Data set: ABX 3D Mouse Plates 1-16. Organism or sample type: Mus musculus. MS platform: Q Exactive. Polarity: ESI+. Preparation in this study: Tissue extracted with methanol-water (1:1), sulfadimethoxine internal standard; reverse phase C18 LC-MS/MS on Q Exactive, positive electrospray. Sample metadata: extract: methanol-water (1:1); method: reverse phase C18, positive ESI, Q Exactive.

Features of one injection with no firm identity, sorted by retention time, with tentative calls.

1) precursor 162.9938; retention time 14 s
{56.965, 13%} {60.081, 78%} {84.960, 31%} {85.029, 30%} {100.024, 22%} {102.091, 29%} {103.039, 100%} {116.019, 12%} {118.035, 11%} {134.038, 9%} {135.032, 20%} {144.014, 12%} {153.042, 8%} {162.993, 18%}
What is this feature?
Small ions: 85.029 C4H5O2+. Formula: undetermined. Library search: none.

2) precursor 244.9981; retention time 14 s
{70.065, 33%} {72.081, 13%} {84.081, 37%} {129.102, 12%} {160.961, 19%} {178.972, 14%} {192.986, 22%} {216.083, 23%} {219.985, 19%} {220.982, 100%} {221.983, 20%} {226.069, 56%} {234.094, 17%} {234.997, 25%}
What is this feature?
Formula: undetermined. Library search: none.

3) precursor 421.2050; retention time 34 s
{67.080, 6%} {70.066, 14%} [C4H8N+] {72.081, 13%} [C4H10N+] {84.081, 14%} [C5H10N+] {86.097, 28%} [C5H12N+] {110.071, 15%} [C5H8N3+] {129.102, 9%} [C6H13N2O+] {130.086, 7%} [C6H12NO2+] {155.015, 6%} {163.190, 6%} {175.119, 7%} [C6H15N4O2+] {190.971, 7%} {403.194, 25%} [C18H28N4NaO5+ (H2O lost)] {421.206, 100%} [precursor]
What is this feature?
Tentative composition C18H30N4NaO6+. Another ion of the same compound would help confirm this.

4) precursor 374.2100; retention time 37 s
{70.066, 33%} [C4H8N+] {72.081, 46%} [C4H10N+] {84.044, 12%} [C4H6NO+] {84.081, 54%} [C5H10N+] {86.097, 100%} [C5H12N+] {87.056, 13%} [C3H7N2O+] {129.103, 50%} [C6H13N2O+] {130.086, 29%} [C6H12NO2+] {132.077, 24%} [C4H10N3O2+] {143.118, 10%} [C7H15N2O+] {147.113, 33%} [C6H15N2O2+] {200.140, 10%} [C9H18N3O2+] {226.084, 16%} {243.111, 16%}
Annotation?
Tentative composition C17H32N3O4S+. Another ion of the same compound would help confirm this.

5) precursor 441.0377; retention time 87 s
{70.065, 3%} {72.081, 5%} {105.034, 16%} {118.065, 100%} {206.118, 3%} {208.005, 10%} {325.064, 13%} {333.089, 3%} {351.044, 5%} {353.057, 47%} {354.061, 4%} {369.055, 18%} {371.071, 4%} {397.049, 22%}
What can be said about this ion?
Neutral losses: CO2 to 397.049. Small ions: 118.065 C8H8N+. Formula: undetermined. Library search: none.

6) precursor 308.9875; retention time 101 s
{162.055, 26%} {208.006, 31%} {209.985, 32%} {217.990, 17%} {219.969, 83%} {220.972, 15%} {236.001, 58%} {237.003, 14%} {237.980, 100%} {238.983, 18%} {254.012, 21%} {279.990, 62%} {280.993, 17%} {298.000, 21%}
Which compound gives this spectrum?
Formula: undetermined. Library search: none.

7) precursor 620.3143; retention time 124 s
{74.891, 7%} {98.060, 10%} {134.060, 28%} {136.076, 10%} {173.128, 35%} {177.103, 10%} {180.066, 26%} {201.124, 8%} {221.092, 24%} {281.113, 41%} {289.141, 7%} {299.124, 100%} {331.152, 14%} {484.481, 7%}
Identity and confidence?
Small ions: 136.076 C8H10NO+, 98.060 C5H8NO+. Formula: undetermined. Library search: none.

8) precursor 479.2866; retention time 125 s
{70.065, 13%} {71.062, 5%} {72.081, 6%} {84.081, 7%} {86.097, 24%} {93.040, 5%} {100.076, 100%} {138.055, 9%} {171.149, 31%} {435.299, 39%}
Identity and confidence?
Neutral losses: CO2 to 435.299. Small ions: 100.076 C5H10NO+, 86.097 C5H12N+, 84.081 C5H10N+, 72.081 C4H10N+, 70.065 C4H8N+. Formula candidates: C24H39N4O6+ 0.18. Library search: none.

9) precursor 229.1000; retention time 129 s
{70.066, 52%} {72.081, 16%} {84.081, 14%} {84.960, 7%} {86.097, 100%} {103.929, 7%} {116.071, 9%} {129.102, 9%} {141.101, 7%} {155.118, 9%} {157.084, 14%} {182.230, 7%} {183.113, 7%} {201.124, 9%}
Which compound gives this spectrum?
Formula candidates: C10H17N2O2S+ 0.71. Assuming C10H17N2O2S+: main product ions: 183.113 C9H15N2O2+, 155.118 C8H15N2O+, 129.102 C6H13N2O+, 116.071 C5H10NO2+, 86.097 C5H12N+, 84.081 C5H10N+, 72.081 C4H10N+, 70.066 C4H8N+. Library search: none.

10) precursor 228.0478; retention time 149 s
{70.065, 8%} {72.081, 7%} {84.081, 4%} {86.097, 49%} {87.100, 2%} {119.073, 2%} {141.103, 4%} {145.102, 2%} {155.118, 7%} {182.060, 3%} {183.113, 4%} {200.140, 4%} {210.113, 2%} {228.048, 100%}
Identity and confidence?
Small ions: 72.081 C4H10N+, 70.065 C4H8N+. Formula: undetermined. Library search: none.

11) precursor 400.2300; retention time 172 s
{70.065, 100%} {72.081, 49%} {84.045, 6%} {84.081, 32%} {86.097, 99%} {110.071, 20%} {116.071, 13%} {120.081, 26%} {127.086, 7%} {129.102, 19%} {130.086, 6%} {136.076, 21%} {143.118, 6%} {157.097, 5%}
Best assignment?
Small ions: 143.118 C7H15N2O+, 136.076 C8H10NO+, 130.086 C6H12NO2+, 129.102 C6H13N2O+, 120.081 C8H10N+, 116.071 C5H10NO2+, 86.097 C5H12N+, 84.081 C5H10N+, 84.045 C4H6NO+, 72.081 C4H10N+, 70.065 C4H8N+. Formula: undetermined. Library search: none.

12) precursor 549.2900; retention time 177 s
{56.050, 13%} [C3H6N+] {70.066, 61%} [C4H8N+] {72.081, 37%} [C4H10N+] {86.097, 100%} [C5H12N+] {104.053, 13%} {110.071, 20%} [C5H8N3+] {116.071, 27%} [C5H10NO2+] {120.081, 40%} [C8H10N+] {136.076, 20%} [C8H10NO+] {206.119, 15%} [C12H16NO2+] {223.144, 25%} [C12H19N2O2+] {251.140, 20%} [C13H19N2O3+] {263.140, 17%} [C14H19N2O3+] {436.220, 23%} [C22H32N2O7+•]
Annotation?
Ion C27H41N4O8+, likely [M+H]+ of C27H40N4O8; structure open.

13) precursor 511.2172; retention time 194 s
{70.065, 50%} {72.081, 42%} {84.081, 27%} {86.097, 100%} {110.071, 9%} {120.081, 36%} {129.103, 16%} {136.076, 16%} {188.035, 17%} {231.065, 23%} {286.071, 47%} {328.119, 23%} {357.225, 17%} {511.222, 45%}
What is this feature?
Small ions: 136.076 C8H10NO+, 129.103 C6H13N2O+, 120.081 C8H10N+, 110.071 C5H8N3+, 86.097 C5H12N+, 84.081 C5H10N+, 72.081 C4H10N+, 70.065 C4H8N+. Formula: undetermined. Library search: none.

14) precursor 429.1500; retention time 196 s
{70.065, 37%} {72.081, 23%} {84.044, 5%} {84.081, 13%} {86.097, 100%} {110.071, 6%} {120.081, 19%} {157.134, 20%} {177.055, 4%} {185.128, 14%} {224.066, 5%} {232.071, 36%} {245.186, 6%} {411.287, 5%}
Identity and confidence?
Small ions: 157.134 C8H17N2O+, 120.081 C8H10N+, 110.071 C5H8N3+, 86.097 C5H12N+, 84.081 C5H10N+, 72.081 C4H10N+, 70.065 C4H8N+. Formula: undetermined. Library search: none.

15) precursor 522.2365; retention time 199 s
{56.050, 8%} [C3H6N+] {70.065, 40%} [C4H8N+] {72.081, 46%} [C4H10N+] {84.045, 10%} [C4H6NO+] {84.081, 21%} [C5H10N+] {86.097, 100%} [C5H12N+] {110.071, 21%} [C5H8N3+] {116.071, 9%} [C5H10NO2+] {120.081, 34%} [C8H10N+] {129.102, 11%} [C6H13N2O+] {136.076, 9%} [C8H10NO+] {170.058, 6%} [C6H13KNO2+] {185.164, 5%} [C10H21N2O+] {522.236, 65%} [precursor]
Annotation?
[M+K]+ of C27H37N3O5; best candidate, uncertain: CC(=O)NCCCCN(CCCNC(=O)CCc1ccc(O)cc1)C(=O)CCc1ccc(O)cc1. Another ion of the same compound would help confirm this.

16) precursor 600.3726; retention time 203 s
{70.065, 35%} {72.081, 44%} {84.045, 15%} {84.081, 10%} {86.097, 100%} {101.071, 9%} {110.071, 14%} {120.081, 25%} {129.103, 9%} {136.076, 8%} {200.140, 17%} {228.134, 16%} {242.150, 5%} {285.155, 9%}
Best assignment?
Small ions: 136.076 C8H10NO+, 129.103 C6H13N2O+, 120.081 C8H10N+, 110.071 C5H8N3+, 101.071 C4H9N2O+, 86.097 C5H12N+, 84.081 C5H10N+, 84.045 C4H6NO+, 72.081 C4H10N+, 70.065 C4H8N+. Formula: undetermined. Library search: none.

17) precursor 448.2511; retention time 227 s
{70.066, 91%} [C4H8N+] {86.097, 49%} [C5H12N+] {95.086, 14%} [C7H11+] {107.086, 14%} [C8H11+] {110.071, 28%} {116.071, 15%} [C5H10NO2+] {120.081, 18%} [C8H10N+] {126.022, 15%} [C2H8NO3S+] {136.062, 30%} {160.043, 18%} [C6H10NO2S+] {281.227, 82%} [C21H29+] {323.237, 100%} [C23H31O+] {349.147, 17%} [C19H25O4S+ (C6H13N lost)] {375.200, 34%} [C22H31O3S+ (C3H7NO lost)]
What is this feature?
Ion C25H38NO4S+, likely [M+H-2H2O]+ of C25H41NO6S; structure open. Class: Steroids and steroid derivatives. A better scan would help confirm this.

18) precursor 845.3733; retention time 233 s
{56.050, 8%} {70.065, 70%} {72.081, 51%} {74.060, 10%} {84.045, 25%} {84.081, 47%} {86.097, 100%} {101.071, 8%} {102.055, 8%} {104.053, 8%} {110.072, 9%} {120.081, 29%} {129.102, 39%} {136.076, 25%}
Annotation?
Small ions: 136.076 C8H10NO+, 120.081 C8H10N+, 102.055 C4H8NO2+, 101.071 C4H9N2O+, 86.097 C5H12N+, 84.081 C5H10N+, 84.045 C4H6NO+, 74.060 C3H8NO+, 72.081 C4H10N+, 70.065 C4H8N+, 56.050 C3H6N+. Formula: undetermined. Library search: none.

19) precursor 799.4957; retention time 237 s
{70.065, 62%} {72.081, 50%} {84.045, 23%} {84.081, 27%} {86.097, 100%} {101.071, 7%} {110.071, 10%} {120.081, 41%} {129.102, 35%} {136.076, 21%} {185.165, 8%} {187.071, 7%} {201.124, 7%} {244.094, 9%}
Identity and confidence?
Small ions: 136.076 C8H10NO+, 129.102 C6H13N2O+, 120.081 C8H10N+, 110.071 C5H8N3+, 101.071 C4H9N2O+, 86.097 C5H12N+, 84.081 C5H10N+, 84.045 C4H6NO+, 72.081 C4H10N+, 70.065 C4H8N+. Formula: undetermined. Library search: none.

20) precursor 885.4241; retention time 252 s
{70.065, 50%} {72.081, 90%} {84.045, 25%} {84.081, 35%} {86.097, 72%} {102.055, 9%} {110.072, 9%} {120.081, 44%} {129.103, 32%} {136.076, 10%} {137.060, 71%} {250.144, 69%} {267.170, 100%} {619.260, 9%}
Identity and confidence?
Small ions: 136.076 C8H10NO+, 129.103 C6H13N2O+, 120.081 C8H10N+, 102.055 C4H8NO2+, 86.097 C5H12N+, 84.081 C5H10N+, 84.045 C4H6NO+, 72.081 C4H10N+, 70.065 C4H8N+. Formula: undetermined. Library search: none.

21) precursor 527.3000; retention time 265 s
{59.049, 8%} [C3H7O+] {70.065, 3%} {86.096, 3%} {106.065, 5%} {110.071, 3%} {111.099, 2%} {131.070, 9%} [C6H11O3+] {160.042, 2%} {315.050, 10%} [C16H11O7+] {331.081, 100%} [C17H15O7+] {332.084, 16%} {411.222, 9%} {447.241, 5%} {527.296, 46%} [precursor]
What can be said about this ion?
Tentative composition C31H43O7+.
Ranked candidates for C31H42O7 [M+H]+: CCCCCCCCCCCCCCOc1c(OC)cc2oc(-c3ccc(O)c(O)c3)cc(=O)c2c1OC, p=7% | CCCCCCCCCCCCCCOc1c(OC)c(OC)cc2oc(-c3ccc(O)c(O)c3)cc(=O)c12, p=6% | not listed, p=87%

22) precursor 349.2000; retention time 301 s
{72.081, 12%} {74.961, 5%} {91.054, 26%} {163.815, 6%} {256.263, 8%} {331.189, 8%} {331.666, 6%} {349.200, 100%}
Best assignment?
Neutral losses: H2O to 331.189. Small ions: 91.054 C7H7+, 72.081 C4H10N+. Formula: undetermined. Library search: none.

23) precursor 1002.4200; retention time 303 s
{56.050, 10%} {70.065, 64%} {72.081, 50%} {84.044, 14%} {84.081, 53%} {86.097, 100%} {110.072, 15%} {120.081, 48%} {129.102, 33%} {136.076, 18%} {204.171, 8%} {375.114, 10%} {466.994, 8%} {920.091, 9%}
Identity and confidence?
Small ions: 136.076 C8H10NO+, 129.102 C6H13N2O+, 120.081 C8H10N+, 86.097 C5H12N+, 84.081 C5H10N+, 84.044 C4H6NO+, 72.081 C4H10N+, 70.065 C4H8N+, 56.050 C3H6N+. Formula: undetermined. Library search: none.

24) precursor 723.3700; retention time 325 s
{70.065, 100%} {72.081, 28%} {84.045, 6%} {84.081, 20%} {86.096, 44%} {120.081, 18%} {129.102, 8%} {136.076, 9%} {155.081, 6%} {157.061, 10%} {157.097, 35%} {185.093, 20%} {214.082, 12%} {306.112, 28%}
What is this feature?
Small ions: 157.061 C6H9N2O3+, 136.076 C8H10NO+, 120.081 C8H10N+, 86.096 C5H12N+, 84.081 C5H10N+, 84.045 C4H6NO+, 72.081 C4H10N+, 70.065 C4H8N+. Formula candidates: C36H55N2O13+ 0.15. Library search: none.

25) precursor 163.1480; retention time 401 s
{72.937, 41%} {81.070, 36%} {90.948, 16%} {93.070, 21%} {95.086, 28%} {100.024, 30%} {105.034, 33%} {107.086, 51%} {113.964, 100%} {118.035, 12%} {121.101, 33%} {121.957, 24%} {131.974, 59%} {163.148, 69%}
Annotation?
The ion is C12H19+. May be an in-source fragment. Some main peaks are unassigned, so the spectrum may be mixed.

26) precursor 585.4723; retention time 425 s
{59.050, 29%} [C3H7O+] {67.055, 25%} [C5H7+] {81.070, 46%} [C6H9+] {83.086, 13%} [C6H11+] {95.086, 50%} [C7H11+] {109.101, 29%} [C8H13+] {121.101, 13%} [C9H13+] {123.117, 24%} [C9H15+] {133.101, 12%} [C10H13+] {147.117, 12%} [C11H15+] {161.133, 14%} [C12H17+] {261.221, 28%} [C18H29O+] {279.232, 100%} [C18H31O2+] {297.242, 34%} [C18H33O3+]
What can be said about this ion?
Tentative composition C34H65O7+.

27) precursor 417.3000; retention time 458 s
{69.070, 9%} [C5H9+] {81.070, 11%} [C6H9+] {93.955, 5%} {119.087, 6%} [C9H11+] {123.044, 11%} [C7H7O2+] {137.060, 6%} [C8H9O2+] {149.097, 8%} [C10H13O+] {165.091, 100%} [C10H13O2+] {177.092, 11%} [C11H13O2+] {191.107, 9%} [C12H15O2+] {203.107, 9%} [C13H15O2+] {205.123, 8%} [C13H17O2+] {211.151, 6%} {235.918, 6%}
What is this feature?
Ion C26H41O4+, likely [M+H]+ of C26H40O4; structure open. Class: Prenol lipids.
Ranked candidates for C26H40O4 [M+H]+: CC(=CCCCCC(C)C(=O)O)CCCC1(C)CCc2c(C)c(O)c(C)c(C)c2O1, p=5% | CC(C)=CCCC(C)=CCOCCOCC1(C)CCc2c(C)c(O)c(C)c(C)c2O1, p=5% | not listed, p=90%

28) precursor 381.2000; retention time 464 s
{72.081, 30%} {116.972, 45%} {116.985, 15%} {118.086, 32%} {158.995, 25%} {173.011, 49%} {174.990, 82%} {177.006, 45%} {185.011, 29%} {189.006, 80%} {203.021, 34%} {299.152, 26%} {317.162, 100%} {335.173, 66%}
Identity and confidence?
Small ions: 118.086 C5H12NO2+, 72.081 C4H10N+. Formula: undetermined. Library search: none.

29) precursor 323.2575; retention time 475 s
{55.055, 3%} [C4H7+] {69.070, 7%} [C5H9+] {81.070, 4%} [C6H9+] {93.070, 8%} [C7H9+] {95.085, 9%} [C7H11+] {97.101, 4%} [C7H13+] {107.085, 9%} [C8H11+] {109.101, 4%} [C8H13+] {121.101, 3%} [C9H13+] {167.143, 4%} [C11H19O+] {179.143, 14%} [C12H19O+] {276.855, 6%} {305.247, 17%} [C20H33O2+ (H2O lost)] {323.258, 100%} [precursor]
What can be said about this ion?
Ion C20H35O3+, likely [M+H]+ of C20H34O3; structure open. Class: Hydroxy acids and derivatives.
Ranked candidates for C20H34O3 [M+H]+: CCCc1oc(CCCCCCCCCCC(=O)O)c(C)c1C, p=19% | CCCCCc1oc(CCCCCCCCC(=O)O)c(C)c1C, p=10% | not listed, p=71%
